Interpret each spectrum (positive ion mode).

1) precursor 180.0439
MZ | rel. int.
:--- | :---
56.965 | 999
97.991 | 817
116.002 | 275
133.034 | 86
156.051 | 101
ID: Probably not a sample metabolite as such: calcium adduct ion, CaC6H10N3O+. Confidence 0.58. Retention time: 221 s.

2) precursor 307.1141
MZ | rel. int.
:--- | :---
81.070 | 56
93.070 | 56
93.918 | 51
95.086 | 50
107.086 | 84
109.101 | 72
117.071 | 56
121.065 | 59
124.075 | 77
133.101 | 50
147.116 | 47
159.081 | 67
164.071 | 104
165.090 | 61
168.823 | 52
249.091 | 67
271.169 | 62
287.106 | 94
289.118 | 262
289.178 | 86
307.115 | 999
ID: Tentative composition C14H20NaO6+. This ion alone may not settle the call. Retention time: 222 s.

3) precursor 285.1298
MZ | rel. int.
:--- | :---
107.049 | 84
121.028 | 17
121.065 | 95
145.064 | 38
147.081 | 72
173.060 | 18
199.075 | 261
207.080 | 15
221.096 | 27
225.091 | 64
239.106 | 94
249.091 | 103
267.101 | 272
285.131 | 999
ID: Probably not a sample metabolite as such: calcium adduct ion, CaC12H25N2OS+. Confidence 0.51. Retention time: 223 s.

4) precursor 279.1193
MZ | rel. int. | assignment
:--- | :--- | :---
69.070 | 45 | C5H9+
99.044 | 117 | C5H7O2+
109.101 | 62 | C8H13+
115.037 | 55 | C3H8NaO3+
127.876 | 53 | 
149.013 | 72 | 
149.023 | 542 | C8H5O3+
194.042 | 100 | 
203.046 | 77 | 
214.250 | 49 | 
215.058 | 106 | 
219.140 | 59 | 
233.114 | 76 | C12H18NaO3+ loss of CH2O2
238.041 | 69 | 
279.120 | 999 | C13H20NaO5+ precursor
ID: Tentative composition C13H20NaO5+. This ion alone may not settle the call. Confidence 0.80. Retention time: 224 s.

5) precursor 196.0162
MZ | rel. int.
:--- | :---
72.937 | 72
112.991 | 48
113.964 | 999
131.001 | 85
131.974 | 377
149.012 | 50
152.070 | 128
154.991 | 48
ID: Probably not a sample metabolite as such: iron adduct ion, FeC6H10N3O+. Confidence 0.86. Retention time: 224 s.

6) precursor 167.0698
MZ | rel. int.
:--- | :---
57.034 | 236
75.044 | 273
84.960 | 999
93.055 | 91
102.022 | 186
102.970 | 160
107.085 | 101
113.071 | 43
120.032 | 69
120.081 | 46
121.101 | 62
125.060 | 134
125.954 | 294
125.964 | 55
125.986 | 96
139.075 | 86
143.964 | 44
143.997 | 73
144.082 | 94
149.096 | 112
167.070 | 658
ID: Composition C9H11O3+; not identified further. A better scan would help confirm this. Much of the strong signal is not assigned to this ion. Retention time: 226 s.

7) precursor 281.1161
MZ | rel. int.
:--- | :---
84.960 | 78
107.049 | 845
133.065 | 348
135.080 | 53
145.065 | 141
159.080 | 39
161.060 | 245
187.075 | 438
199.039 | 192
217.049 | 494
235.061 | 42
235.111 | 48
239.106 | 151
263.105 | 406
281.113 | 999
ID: Mass differences fit C2H2O to 239.106. Fragments with one fitting formula: 135.080 C9H11O+, 107.049 C7H7O+. No formula scored well. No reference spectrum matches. Retention time: 227 s.

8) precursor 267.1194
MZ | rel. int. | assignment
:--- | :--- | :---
79.054 | 64 | C6H7+
81.070 | 79 | C6H9+
93.070 | 25 | C7H9+
95.085 | 52 | C7H11+
97.065 | 33 | C6H9O+
99.044 | 33 | C5H7O2+
107.049 | 296 | C7H7O+
107.085 | 24 | C8H11+
109.065 | 29 | C7H9O+
111.044 | 24 | C6H7O2+
125.059 | 29 | C7H9O2+
133.101 | 66 | C10H13+
135.044 | 81 | C8H7O2+
143.086 | 29 | C11H11+
145.065 | 71 | C10H9O+
147.044 | 26 | C9H7O2+
147.080 | 29 | C10H11O+
153.055 | 31 | C8H9O3+
161.096 | 59 | C11H13O+
169.086 | 29 | C9H13O3+ loss of C3H7NaO2
181.013 | 30 | 
185.097 | 30 | 
189.091 | 29 | C12H13O2+ loss of H7NaO3
203.106 | 77 | 
207.101 | 24 | C12H15O3+ loss of H5NaO2
221.097 | 101 | 
249.090 | 61 | 
267.120 | 999 | C12H20NaO5+ precursor
ID: Tentative composition C12H20NaO5+. Confidence 0.56. Retention time: 228 s.

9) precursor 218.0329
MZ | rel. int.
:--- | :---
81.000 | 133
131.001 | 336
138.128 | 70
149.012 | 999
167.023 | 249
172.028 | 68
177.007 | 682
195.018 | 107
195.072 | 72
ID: Reads as metal adduct ion. Confidence 0.84. Retention time: 228 s.

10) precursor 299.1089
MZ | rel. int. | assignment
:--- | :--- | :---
69.034 | 140 | C4H5O+
83.049 | 67 | C5H7O+
85.028 | 39 | C4H5O2+
107.049 | 40 | C7H7O+
107.086 | 71 | C8H11+
111.044 | 57 | C6H7O2+
127.036 | 77 | C4H8NaO3+
129.054 | 70 | C6H9O3+
135.080 | 199 | C9H11O+
147.065 | 49 | C6H11O4+
195.063 | 389 | C8H12NaO4+
213.073 | 789 | C8H14NaO5+ loss of C4H6O2
239.106 | 74 | 
253.086 | 69 | 
263.107 | 38 | 
281.116 | 88 | 
299.110 | 999 | C12H20NaO7+ precursor
ID: Tentatively 3R-[3R-(3R-Hydroxybutyryloxy)-butyryloxy)buteric acid, CC(O)CC(=O)OC(C)CC(=O)OC(C)CC(=O)O (C12H20O7, [M+Na]+). Confidence 0.70. Retention time: 229 s.
Chance of each structure for C12H20O7 [M+Na]+: 3R-[3R-(3R-Hydroxybutyryloxy)-butyryloxy)buteric acid, CC(O)CC(=O)OC(C)CC(=O)OC(C)CC(=O)O: 70% | other: 30%

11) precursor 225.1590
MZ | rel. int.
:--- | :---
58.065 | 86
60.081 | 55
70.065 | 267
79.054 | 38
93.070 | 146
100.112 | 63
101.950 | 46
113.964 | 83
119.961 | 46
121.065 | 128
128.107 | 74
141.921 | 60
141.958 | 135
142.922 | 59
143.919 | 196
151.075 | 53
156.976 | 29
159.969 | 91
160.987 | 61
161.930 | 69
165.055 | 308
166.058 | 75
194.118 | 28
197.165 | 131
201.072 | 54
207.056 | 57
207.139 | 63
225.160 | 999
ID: Tentative composition C12H21N2O2+. This ion alone may not settle the call. Retention time: 230 s.

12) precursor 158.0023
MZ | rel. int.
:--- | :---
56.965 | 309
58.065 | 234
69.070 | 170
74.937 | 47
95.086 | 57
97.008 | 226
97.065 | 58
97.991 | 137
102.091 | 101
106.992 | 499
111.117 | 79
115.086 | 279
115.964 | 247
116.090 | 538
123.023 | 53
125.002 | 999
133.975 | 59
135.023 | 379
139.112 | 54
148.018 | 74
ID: Probably not a sample metabolite as such: calcium adduct ion, CaC6H4N3+. Confidence 0.63. Retention time: 230 s.

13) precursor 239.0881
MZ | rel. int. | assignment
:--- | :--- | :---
57.034 | 16 | C3H5O+
57.070 | 18 | C4H9+
59.049 | 29 | C3H7O+
81.070 | 22 | C6H9+
83.086 | 22 | C6H11+
89.059 | 84 | C4H9O2+
95.086 | 76 | C7H11+
96.089 | 28 | 
105.033 | 60 | C7H5O+
107.086 | 23 | C8H11+
109.101 | 59 | C8H13+
110.105 | 27 | 
121.101 | 22 | C9H13+
126.091 | 16 | 
137.096 | 28 | C9H13O+
151.111 | 16 | 
151.977 | 16 | 
163.075 | 54 | C10H11O2+ loss of H5NaO3
163.977 | 16 | 
165.091 | 51 | C10H13O2+ loss of H3NaO3
167.994 | 57 | 
175.112 | 18 | 
177.992 | 154 | 
178.994 | 23 | 
179.106 | 20 | 
197.117 | 92 | 
203.106 | 18 | 
239.089 | 999 | C10H16NaO5+ precursor
ID: Tentative composition C10H16NaO5+. This spectrum alone may not be enough to confirm it. Confidence 0.76. Retention time: 231 s.

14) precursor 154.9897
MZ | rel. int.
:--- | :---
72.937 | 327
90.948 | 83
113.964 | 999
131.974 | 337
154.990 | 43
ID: Reads as inorganic or metal-containing ion. Confidence 0.80. Retention time: 231 s.

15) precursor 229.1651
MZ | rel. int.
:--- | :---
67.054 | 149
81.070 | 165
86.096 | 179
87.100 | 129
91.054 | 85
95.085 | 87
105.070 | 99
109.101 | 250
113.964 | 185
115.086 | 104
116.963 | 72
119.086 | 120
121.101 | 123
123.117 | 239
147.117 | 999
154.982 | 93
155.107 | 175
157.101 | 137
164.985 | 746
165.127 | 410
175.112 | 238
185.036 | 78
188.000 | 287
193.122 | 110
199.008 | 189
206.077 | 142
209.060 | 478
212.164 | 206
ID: Composition C10H21N4O2+; not identified further. A better scan would help confirm this. Retention time: 233 s.

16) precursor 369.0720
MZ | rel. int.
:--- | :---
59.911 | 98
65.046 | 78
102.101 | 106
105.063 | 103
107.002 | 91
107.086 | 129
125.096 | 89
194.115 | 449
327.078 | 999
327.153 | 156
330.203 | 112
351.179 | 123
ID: Tentative composition C18H18KO6+. This ion alone may not settle the call. Retention time: 235 s.

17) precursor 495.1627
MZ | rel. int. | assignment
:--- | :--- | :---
395.127 | 72 | C26H19O4+
413.137 | 163 | C26H21O5+ loss of CH6O4
423.122 | 999 | C27H19O5+ loss of H8O4
441.132 | 92 | C27H21O6+ loss of 3 H2O
ID: Tentative composition C27H27O9+. This ion alone may not settle the call. Confidence 0.60. Retention time: 236 s.

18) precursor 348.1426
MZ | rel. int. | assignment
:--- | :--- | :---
67.054 | 45 | C5H7+
81.070 | 101 | C6H9+
83.085 | 42 | C6H11+
95.049 | 43 | C6H7O+
95.085 | 48 | C7H11+
109.101 | 48 | C8H13+
111.080 | 102 | C7H11O+
115.086 | 50 | 
121.101 | 76 | C9H13+
125.096 | 234 | C8H13O+
147.117 | 40 | C11H15+
149.096 | 44 | C10H13O+
249.091 | 45 | C17H13O2+ loss of CH9NO4
267.102 | 347 | C17H15O3+ loss of CH7NO3
275.201 | 167 | 
293.211 | 145 | 
295.096 | 999 | C18H15O4+ loss of 2 H2O + NH3
ID: Ion C18H22NO6+, likely [M+NH4]+ of C18H18O6; structure open. Confidence 0.86. Retention time: 236 s.

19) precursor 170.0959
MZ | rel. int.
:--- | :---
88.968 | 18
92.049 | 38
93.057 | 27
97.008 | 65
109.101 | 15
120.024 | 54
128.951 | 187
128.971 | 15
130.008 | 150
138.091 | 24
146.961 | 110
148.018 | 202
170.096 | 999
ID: Tentative composition C12H12N+. Retention time: 238 s.

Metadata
Organism: Ceratotherium simum
MS platform: Q Exactive
This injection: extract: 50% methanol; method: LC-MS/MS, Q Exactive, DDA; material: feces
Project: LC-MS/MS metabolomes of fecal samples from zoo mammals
Tags: Feces
Accession: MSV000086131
